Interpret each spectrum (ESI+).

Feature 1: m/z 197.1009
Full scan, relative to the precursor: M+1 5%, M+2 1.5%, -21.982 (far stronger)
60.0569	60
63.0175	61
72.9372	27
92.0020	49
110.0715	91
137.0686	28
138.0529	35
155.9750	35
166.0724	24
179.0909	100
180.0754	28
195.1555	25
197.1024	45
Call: Tentatively Arginine, NC(N)=NCCCC(N)C(=O)O (C6H14N4O2, [M+Na]+). Likely class: Carboxylic acids and derivatives. Elutes at 988 s. Energy setting: 53.
Peaks:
- m/z 197.1024 C6H14N4NaO2+ precursor
- m/z 180.0754 C6H11N3NaO2+ (loss of NH3)
- m/z 179.0909 C6H12N4NaO+ (loss of H2O)
- m/z 138.0529 C5H9NNaO2+ (loss of CH5N3)
- m/z 137.0686 C5H10N2NaO+ (loss of CH4N2O)
- m/z 110.0715 C5H8N3+ (loss of CH6NNaO2)
Chance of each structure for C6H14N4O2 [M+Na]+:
- Arginine, NC(N)=NCCCC(N)C(=O)O: 60%
- not listed: 40%

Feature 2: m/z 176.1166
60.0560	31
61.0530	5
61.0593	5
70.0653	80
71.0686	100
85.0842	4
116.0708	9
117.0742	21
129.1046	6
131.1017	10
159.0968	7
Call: By mass alone: 116.0708 C5H10NO2+, 70.0653 C4H8N+. The spectrum may be mixed. Elutes at 988 s. Energy setting: 53.

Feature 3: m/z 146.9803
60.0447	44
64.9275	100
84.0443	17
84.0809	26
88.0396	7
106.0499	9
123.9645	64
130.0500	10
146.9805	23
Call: Likely inorganic or metal-containing ion. Elutes at 989 s. Energy setting: 53.

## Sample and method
Organism or sample type: Mus musculus
Acquired on: Thermo Q Exactive Orbitrap
Run details: dose: 3 µg per mouse; treatment: intracerebroventricular leptin; material: duodenum intestinal content; time: 4 h after injection; treatment group: Leptin; sample source: Intestinal content
Project: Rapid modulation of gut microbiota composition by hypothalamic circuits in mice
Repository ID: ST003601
